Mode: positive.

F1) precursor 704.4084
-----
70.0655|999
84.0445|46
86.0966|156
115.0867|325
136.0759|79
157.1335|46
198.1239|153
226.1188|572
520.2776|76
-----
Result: Low-mass fragments fit 136.0759 C8H10NO+, 115.0867 C5H11N2O+, 86.0966 C5H12N+, 70.0655 C4H8N+. No confident formula. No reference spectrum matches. RT 357 s.

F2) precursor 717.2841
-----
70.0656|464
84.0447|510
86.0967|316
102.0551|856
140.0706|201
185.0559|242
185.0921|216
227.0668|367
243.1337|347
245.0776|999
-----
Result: Low-mass fragments fit 140.0706 C7H10NO2+, 102.0551 C4H8NO2+, 86.0967 C5H12N+, 84.0447 C4H6NO+, 70.0656 C4H8N+. Tentative formulas, best first: C30H45N4O16+ (100% of fragment height). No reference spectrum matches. RT 326 s.

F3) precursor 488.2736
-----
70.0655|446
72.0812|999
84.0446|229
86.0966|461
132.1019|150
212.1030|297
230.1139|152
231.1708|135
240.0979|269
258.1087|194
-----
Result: Ion formula probably C21H38N5O8+. This scan alone may not settle the call. (p = 0.60). RT 242 s.
Annotated peaks: 258.1087: C10H16N3O5+ | 240.0979: C10H14N3O4+ | 231.1708: C11H23N2O3+ | 230.1139: C9H16N3O4+ | 212.1030: C9H14N3O3+ | 132.1019: C6H14NO2+ | 86.0966: C5H12N+ | 84.0446: C4H6NO+ | 72.0812: C4H10N+ | 70.0655: C4H8N+

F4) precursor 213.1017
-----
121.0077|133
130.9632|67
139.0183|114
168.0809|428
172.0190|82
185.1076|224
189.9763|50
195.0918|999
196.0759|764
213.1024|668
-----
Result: Likely formula C13H12N2O ([M+H]+, ion C13H13N2O+). (p = 0.85). RT 466 s.
Ranked candidates for C13H12N2O [M+H]+: 2-(1H-indol-3-yl)-2,3-dihydro-1H-pyridin-4-one, O=C1C=CNC(c2c[nH]c3ccccc23)C1, p=6% | 1-(4,9-dihydro-3H-pyrido[3,4-b]indol-1-yl)ethanone, CC(=O)C1=NCCc2c1[nH]c1ccccc21, p=4% | not listed, p=90%
Annotated peaks: 213.1024: C13H13N2O+ precursor | 196.0759: C13H10NO+ | 195.0918: C13H11N2+ | 185.1076: C12H13N2+ | 168.0809: C12H10N+

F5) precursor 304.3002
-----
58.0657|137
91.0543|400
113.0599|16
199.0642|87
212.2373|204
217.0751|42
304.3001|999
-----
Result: Tentatively Benzododecinium, CCCCCCCCCCCC[N+](C)(C)Cc1ccccc1 or a related isomer (C21H38N, [M]+). The call may need more than this one scan. (p = 0.59). RT 627 s.
Ranked candidates for C21H38N [M]+: Benzododecinium, CCCCCCCCCCCC[N+](C)(C)Cc1ccccc1, p=59% | not listed, p=41%
Annotated peaks: 304.3001: C21H38N+ precursor | 212.2373: C14H30N+ | 91.0543: C7H7+ | 58.0657: C3H8N+

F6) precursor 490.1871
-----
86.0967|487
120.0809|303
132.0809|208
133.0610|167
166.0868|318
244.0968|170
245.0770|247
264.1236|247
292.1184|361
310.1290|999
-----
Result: Low-mass fragments fit 166.0868 C9H12NO2+, 132.0809 C9H10N+, 120.0809 C8H10N+, 86.0967 C5H12N+. No confident formula. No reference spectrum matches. RT 106 s.

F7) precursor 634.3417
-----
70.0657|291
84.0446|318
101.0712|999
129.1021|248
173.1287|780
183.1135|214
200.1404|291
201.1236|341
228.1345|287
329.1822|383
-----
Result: Low-mass fragments fit 173.1287 C8H17N2O2+, 129.1021 C6H13N2O+, 101.0712 C4H9N2O+, 84.0446 C4H6NO+, 70.0657 C4H8N+. No confident formula. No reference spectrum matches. RT 113 s.

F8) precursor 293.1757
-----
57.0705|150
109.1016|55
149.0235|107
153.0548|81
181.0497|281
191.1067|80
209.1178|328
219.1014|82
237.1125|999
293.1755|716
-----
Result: Likely formula C17H24O4 ([M+H]+, ion C17H25O4+). (p = 0.82). RT 716 s.
Annotated peaks: 293.1755: C17H25O4+ precursor | 237.1125: C13H17O4+ | 219.1014: C13H15O3+ | 209.1178: C12H17O3+ | 191.1067: C12H15O2+ | 181.0497: C9H9O4+ | 153.0548: C8H9O3+ | 149.0235: C8H5O3+ | 109.1016: C8H13+ | 57.0705: C4H9+

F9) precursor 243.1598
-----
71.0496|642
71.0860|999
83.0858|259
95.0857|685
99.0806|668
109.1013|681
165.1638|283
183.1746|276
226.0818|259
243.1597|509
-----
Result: Likely formula C13H22O4 ([M+H]+, ion C13H23O4+). This scan alone may not settle the call. (p = 0.86). RT 655 s.
Annotated peaks: 243.1597: C13H23O4+ precursor | 165.1638: C12H21+ | 109.1013: C8H13+ | 99.0806: C6H11O+ | 95.0857: C7H11+ | 83.0858: C6H11+ | 71.0860: C5H11+ | 71.0496: C4H7O+

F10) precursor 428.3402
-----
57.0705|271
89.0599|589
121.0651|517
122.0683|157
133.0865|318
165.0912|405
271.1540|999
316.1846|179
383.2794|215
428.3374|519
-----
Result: Low-mass fragments fit 133.0865 C6H13O3+, 121.0651 C8H9O+, 89.0599 C4H9O2+. No confident formula. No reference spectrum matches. RT 714 s.

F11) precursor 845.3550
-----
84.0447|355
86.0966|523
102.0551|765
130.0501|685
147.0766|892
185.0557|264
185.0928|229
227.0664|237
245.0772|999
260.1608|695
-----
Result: Low-mass fragments fit 147.0766 C5H11N2O3+, 130.0501 C5H8NO3+, 102.0551 C4H8NO2+, 86.0966 C5H12N+, 84.0447 C4H6NO+. No confident formula. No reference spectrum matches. RT 299 s.

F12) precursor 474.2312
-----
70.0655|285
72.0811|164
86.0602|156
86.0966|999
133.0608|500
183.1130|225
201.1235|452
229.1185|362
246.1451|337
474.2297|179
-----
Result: Ion formula probably C18H32N7O8+. (p = 0.69). RT 67 s.
Ranked candidates for C18H31N7O8 [M+H]+: N=C(N)NCCCC(NC(=O)C(CCC(=O)O)NC(=O)C1CC(O)CN1C(=O)CN)C(=O)O (in silico), p=8% | NC(N)=NCCCC(NC(=O)C(CCC(=O)O)NC(=O)CNC(=O)C1CC(O)CN1)C(=O)O, p=6% | not listed, p=86%
Annotated peaks: 474.2297: C18H32N7O8+ precursor | 246.1451: C10H20N3O4+ | 229.1185: C10H17N2O4+ | 201.1235: C9H17N2O3+ | 183.1130: C9H15N2O2+ | 133.0608: C4H9N2O3+ | 86.0966: C5H12N+ | 86.0602: C4H8NO+ | 72.0811: C4H10N+ | 70.0655: C4H8N+

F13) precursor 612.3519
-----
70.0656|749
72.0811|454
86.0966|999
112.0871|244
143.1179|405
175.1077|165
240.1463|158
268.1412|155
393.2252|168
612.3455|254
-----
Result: Low-mass fragments fit 143.1179 C7H15N2O+, 112.0871 C5H10N3+, 86.0966 C5H12N+, 72.0811 C4H10N+, 70.0656 C4H8N+. No confident formula. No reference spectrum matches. RT 246 s.

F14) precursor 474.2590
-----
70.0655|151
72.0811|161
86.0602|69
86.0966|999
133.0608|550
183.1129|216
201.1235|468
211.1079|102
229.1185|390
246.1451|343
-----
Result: Low-mass fragments fit 86.0966 C5H12N+, 86.0602 C4H8NO+, 72.0811 C4H10N+, 70.0655 C4H8N+. No confident formula. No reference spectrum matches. RT 70 s.

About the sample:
Source: Bacteroides thetaiotaomicron
Mass spectrometer: Q Exactive
Medium: PSB
Time: 72 h
Strain: VPI-5482
Treatment: Cheese extract
Method: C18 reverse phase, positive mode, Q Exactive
Extract: C18 SPE, methanol-water (1:1)
Project: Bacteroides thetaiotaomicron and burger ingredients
